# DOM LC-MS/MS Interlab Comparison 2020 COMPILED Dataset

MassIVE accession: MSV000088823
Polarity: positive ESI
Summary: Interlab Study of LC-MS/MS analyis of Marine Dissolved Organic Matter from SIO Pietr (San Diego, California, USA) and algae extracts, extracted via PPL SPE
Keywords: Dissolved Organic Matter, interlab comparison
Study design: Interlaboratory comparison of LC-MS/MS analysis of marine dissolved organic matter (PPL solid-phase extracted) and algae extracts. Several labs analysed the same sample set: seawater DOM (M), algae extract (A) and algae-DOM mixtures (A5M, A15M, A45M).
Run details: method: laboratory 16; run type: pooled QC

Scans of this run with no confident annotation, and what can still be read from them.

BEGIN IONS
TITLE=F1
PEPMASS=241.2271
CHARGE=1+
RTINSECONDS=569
69.070 57 C5H9+
73.039 74 C2H5N2O+
81.070 32 C6H9+
83.085 43 C6H11+
95.085 45 C7H11+
97.101 29 C7H13+
121.101 44 C9H13+
198.221 60 C13H28N+ (HNCO lost)
223.168 29
241.228 100 precursor
END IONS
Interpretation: C14H29N2O+; most likely C14H28N2O as [M+H]+. No structure assigned.

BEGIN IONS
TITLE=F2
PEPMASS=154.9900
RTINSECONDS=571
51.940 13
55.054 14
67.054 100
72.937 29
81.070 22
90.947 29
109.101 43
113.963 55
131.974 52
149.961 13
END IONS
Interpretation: Likely iron adduct ion: FeC4H7N2O+.

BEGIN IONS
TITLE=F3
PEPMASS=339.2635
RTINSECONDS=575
69.070 6 C5H9+
108.044 11 C6H6NO+
109.047 6
135.116 8 C10H15+
136.120 8
137.059 100 C8H9O2+
170.153 6 C10H20NO+
186.076 14
187.079 12
294.205 5 C17H28NO3+ (C2H7N lost)
END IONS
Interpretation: [M+NH4]+ of C19H31NO3; a weak lead is Homodihydrocapsaicin I, COc1cc(CNC(=O)CCCCCCCC(C)C)ccc1O or something close to it.
Structure candidates for C19H31NO3 [M+NH4]+, most likely first: 0.15 Homodihydrocapsaicin I, COc1cc(CNC(=O)CCCCCCCC(C)C)ccc1O; 0.85 not listed

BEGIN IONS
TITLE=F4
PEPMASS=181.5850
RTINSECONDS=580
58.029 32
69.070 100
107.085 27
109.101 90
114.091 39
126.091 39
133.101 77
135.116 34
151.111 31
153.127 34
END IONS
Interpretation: No annotation.

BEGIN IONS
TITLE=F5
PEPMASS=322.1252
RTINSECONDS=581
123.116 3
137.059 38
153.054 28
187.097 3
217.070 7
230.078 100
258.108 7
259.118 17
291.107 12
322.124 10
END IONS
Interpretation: Candidate ion formulas, none certain: C14H21NNaO6+ 0.13.

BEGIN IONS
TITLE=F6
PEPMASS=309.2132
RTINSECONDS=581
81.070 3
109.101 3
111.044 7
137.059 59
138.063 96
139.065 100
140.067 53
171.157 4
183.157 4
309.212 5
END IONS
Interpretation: No confident match or formula.

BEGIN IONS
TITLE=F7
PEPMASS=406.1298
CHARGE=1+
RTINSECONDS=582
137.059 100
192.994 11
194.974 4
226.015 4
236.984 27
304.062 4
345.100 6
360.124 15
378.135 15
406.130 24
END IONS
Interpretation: Neutral losses: CO to 378.135, CH2O2 to 360.124.

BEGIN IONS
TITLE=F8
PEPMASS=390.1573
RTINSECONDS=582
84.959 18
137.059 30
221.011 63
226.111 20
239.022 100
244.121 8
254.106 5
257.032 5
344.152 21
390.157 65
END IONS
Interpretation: Neutral losses: CH2O2 to 344.152.

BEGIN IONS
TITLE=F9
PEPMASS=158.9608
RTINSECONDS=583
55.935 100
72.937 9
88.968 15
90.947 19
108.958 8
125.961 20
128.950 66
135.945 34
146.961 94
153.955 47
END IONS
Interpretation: Likely inorganic or metal-containing ion.

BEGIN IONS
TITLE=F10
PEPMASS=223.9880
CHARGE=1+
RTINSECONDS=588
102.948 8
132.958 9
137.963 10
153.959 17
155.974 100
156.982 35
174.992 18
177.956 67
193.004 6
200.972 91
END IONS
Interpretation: Likely inorganic or metal-containing ion.

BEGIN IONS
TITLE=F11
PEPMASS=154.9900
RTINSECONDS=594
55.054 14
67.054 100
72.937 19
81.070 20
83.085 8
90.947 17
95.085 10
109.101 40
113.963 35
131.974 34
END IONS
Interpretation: Likely iron adduct ion: FeC4H7N2O+.

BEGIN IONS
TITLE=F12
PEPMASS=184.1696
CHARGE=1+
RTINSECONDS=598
57.070 18 C4H9+
58.029 97 C2H4NO+
69.070 39 C5H9+
71.086 30 C5H11+
100.076 31 C5H10NO+ (C6H12 lost)
114.091 49 C6H12NO+ (C5H10 lost)
128.107 56 C7H14NO+ (C4H8 lost)
135.117 22 C10H15+ (CH7NO lost)
153.127 20 C10H17O+ (CH5N lost)
184.170 100 precursor
END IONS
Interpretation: Probably FA 10:1 amide of methylamine, C11H21NO, as [M+H]+.

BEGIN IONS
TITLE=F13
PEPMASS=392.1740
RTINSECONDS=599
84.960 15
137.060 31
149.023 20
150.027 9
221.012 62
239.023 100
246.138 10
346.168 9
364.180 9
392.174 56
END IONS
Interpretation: Unknown.

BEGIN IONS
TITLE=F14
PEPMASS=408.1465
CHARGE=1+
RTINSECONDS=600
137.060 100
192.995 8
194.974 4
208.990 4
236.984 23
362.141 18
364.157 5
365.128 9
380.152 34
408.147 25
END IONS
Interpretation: Neutral losses: CO to 380.152, CH2O2 to 362.141. Candidate ion formulas, none certain: C20H26NO6S+ 0.59; C14H27NNaO11+ 0.27. The first would be C20H25NO6S as [M+H]+. If C20H26NO6S+: main product ions: 380.152 C19H26NO5S+, 364.157 C19H26NO4S+, 362.141 C19H24NO4S+, 192.995 C9H5O3S+, 137.060 C8H9O2+.

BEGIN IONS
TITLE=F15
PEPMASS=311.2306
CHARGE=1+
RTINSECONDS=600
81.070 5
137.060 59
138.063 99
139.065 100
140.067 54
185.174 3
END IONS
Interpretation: Ion formula probably C17H31N2O3+. Some main peaks are unassigned, so the spectrum may be mixed.

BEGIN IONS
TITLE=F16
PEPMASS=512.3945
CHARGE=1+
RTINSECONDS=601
88.076 5 C4H10NO+
102.091 5 C5H12NO+
193.122 5 C12H17O2+
200.201 100 C12H26NO+
218.211 15 C12H28NO2+
221.117 7 C13H17O3+
249.184 3
267.196 6 C16H27O3+
339.216 4 C19H31O5+
512.395 71 precursor
END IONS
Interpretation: C29H54NO6+; most likely C29H53NO6 as [M+H]+. No structure assigned.

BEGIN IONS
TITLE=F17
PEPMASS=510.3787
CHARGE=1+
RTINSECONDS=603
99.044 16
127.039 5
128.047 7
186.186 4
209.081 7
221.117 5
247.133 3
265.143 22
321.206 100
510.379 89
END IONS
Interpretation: Candidate ion formulas, none certain: C29H52NO6+ 0.80. If C29H52NO6+: fragments: 321.206 C19H29O4+, 265.143 C15H21O4+, 221.117 C13H17O3+, 209.081 C11H13O4+, 127.039 C6H7O3+, 99.044 C5H7O2+.

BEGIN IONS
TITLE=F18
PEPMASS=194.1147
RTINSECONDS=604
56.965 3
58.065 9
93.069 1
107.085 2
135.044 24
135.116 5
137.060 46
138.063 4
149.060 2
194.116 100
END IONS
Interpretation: Composition C9H17NNaO2+; not identified further. Another ion of the same compound would help confirm this.

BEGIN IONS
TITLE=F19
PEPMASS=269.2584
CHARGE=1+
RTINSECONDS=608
55.054 13 C4H7+
57.070 12 C4H9+
69.070 21 C5H9+
73.039 51 C2H5N2O+
81.070 10 C6H9+
83.085 25 C6H11+
95.085 14 C7H11+
97.101 20 C7H13+
226.252 44 C15H32N+ (HNCO lost)
269.258 100 precursor
END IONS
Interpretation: C16H33N2O+; most likely C16H32N2O as [M+H]+. No structure assigned. A better scan would help confirm this.

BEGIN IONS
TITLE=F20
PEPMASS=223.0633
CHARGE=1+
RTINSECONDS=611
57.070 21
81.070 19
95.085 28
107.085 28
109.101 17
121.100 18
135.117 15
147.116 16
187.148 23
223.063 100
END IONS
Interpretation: No confident match or formula.

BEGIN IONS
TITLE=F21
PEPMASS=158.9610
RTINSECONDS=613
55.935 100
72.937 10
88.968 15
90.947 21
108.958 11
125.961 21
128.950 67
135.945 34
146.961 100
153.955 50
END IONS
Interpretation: Likely inorganic or metal-containing ion.

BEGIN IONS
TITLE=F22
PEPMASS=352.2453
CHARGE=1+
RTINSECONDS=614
81.018 100 CH5O4+
94.026 24 C3H5NNaO+
108.042 7 C4H7NNaO+
113.008 6
150.088 15 C7H13NNaO+
165.112 11 C7H17O4+
180.099 13 C8H15NNaO2+
194.115 57 C9H17NNaO2+
210.109 10 C9H17NNaO3+
270.244 6
END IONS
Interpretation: C18H35NNaO4+; most likely C18H35NO4 as [M+Na]+. No structure assigned.
Structure candidates for C18H35NO4 [M+Na]+, most likely first: 0.19 CCCCCCCCC1OOC(CCCCCCCC(N)=O)O1 (in silico); 0.81 not listed

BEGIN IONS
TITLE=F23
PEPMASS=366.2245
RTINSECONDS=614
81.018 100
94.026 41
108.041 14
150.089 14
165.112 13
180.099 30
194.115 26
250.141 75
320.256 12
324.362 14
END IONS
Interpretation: Candidate ion formulas, none certain: C18H33NNaO5+ 0.16.

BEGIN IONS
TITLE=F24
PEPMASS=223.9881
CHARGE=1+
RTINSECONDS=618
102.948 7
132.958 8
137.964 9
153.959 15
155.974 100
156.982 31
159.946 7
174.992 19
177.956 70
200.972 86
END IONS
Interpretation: Likely inorganic or metal-containing ion.

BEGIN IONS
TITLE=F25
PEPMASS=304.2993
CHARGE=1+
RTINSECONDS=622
58.065 14 C3H8N+
91.054 41 C7H7+
191.993 3
208.882 2
212.237 21 C14H30N+ (C7H8 lost)
226.893 5
280.867 1
304.299 100 precursor
END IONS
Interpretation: [M]+ of C21H38N; probably Benzododecinium, CCCCCCCCCCCC[N+](C)(C)Cc1ccccc1 or a near isomer. Class: Benzene and substituted derivatives.
Structure candidates for C21H38N [M]+, most likely first: 0.81 Benzododecinium, CCCCCCCCCCCC[N+](C)(C)Cc1ccccc1; 0.19 not listed

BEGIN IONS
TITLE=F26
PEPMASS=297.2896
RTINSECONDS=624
57.070 11 C4H9+
61.040 16
69.070 18 C5H9+
73.039 100 C2H5N2O+
81.070 10 C6H9+
83.085 18 C6H11+
95.085 10 C7H11+
97.101 17 C7H13+
100.075 18 C5H10NO+
297.289 79 precursor
END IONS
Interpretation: [M+H]+ of C18H36N2O; a weak lead is [(Z)-heptadec-8-enyl]urea, CCCCCCCCC=CCCCCCCCNC(N)=O or something close to it.
Structure candidates for C18H36N2O [M+H]+, most likely first: 0.67 [(Z)-heptadec-8-enyl]urea, CCCCCCCCC=CCCCCCCCNC(N)=O; 0.33 not listed

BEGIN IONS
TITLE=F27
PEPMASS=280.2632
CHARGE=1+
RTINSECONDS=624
57.070 64 C4H9+
67.054 53 C5H7+
69.070 62 C5H9+
81.070 99 C6H9+
83.085 68 C6H11+
95.085 100 C7H11+
109.101 69 C8H13+
245.226 75 C18H29+ (H2O + NH3 lost)
263.236 77 C18H31O+ (NH3 lost)
280.262 81 precursor
END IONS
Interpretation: A weak lead: FA 18:2 amide, C18H33NO, [M+H]+.

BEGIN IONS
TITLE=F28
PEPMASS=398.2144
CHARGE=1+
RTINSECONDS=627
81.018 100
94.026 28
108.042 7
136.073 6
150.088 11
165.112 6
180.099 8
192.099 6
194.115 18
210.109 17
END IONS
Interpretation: Candidate ion formulas, none certain: C18H33NNaO7+ 0.15.

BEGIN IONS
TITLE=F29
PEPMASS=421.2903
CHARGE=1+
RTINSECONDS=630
67.054 22 C5H7+
79.054 10 C6H7+
93.070 12 C7H9+
97.101 10 C7H13+
107.085 11 C8H11+
109.101 61 C8H13+
125.096 10 C8H13O+
135.080 11 C9H11O+
172.133 100
173.117 76 C9H17O3+
END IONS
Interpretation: Ion formula probably C23H42NaO5+. Another ion of the same compound would help confirm this.

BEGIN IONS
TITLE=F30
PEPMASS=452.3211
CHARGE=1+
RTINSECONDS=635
89.059 100 C4H9O2+
101.096 20 C6H13O+
107.070 22 C4H11O3+
145.122 71 C8H17O2+
155.070 83 C8H11O3+
157.085 21 C8H13O3+
163.132 89 C8H19O3+
217.106 30 C10H17O5+
255.158 24
317.195 44
END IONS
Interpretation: [M+NH4]+ of C22H42O8, probably Bis[2-(2-butoxyethoxy)ethyl] hexandioate, CCCCOCCOCCOC(=O)CCCCC(=O)OCCOCCOCCCC.
Structure candidates for C22H42O8 [M+NH4]+, most likely first: 0.71 Bis[2-(2-butoxyethoxy)ethyl] hexandioate, CCCCOCCOCCOC(=O)CCCCC(=O)OCCOCCOCCCC; 0.03 bis[2-(2-butoxyethoxy)ethyl] 2-propylpropanedioate, CCCCOCCOCCOC(=O)C(CCC)C(=O)OCCOCCOCCCC; 0.26 not listed

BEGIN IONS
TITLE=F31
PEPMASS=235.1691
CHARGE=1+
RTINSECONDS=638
57.070 20 C4H9+
81.070 1
95.085 1 C7H11+
123.044 1 C7H7O2+
179.073 1
179.106 21 C11H15O2+ (C4H8 lost)
217.195 1
235.169 100 precursor
END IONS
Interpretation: Tentatively 3,5-Ditert-butyl-4-hydroxybenzaldehyde, CC(C)(C)c1cc(C=O)cc(C(C)(C)C)c1O (C15H22O2, [M+H]+).
Structure candidates for C15H22O2 [M+H]+, most likely first: 0.68 3,5-Ditert-butyl-4-hydroxybenzaldehyde, CC(C)(C)c1cc(C=O)cc(C(C)(C)C)c1O; 0.06 3,5-Di-tert-butylsalicylaldehyde, CC(C)(C)c1cc(C=O)c(O)c(C(C)(C)C)c1; 0.26 not listed

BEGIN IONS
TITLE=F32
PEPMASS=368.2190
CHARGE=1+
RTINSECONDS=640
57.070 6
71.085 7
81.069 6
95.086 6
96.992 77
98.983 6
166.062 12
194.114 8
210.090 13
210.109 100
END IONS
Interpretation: Candidate ion formulas, none certain: C16H35NO6P+ 0.18.

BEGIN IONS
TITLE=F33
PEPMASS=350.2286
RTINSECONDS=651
81.018 5 CH5O4+
192.098 24 C9H15NNaO2+
194.115 5 C9H17NNaO2+
210.109 100 C9H17NNaO3+
350.230 39 precursor
END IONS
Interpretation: C18H33NNaO4+; most likely C18H33NO4 as [M+Na]+. No structure assigned.

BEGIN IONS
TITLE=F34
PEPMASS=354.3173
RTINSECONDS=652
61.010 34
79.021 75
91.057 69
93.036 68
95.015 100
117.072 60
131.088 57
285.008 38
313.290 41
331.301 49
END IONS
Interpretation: No annotation.
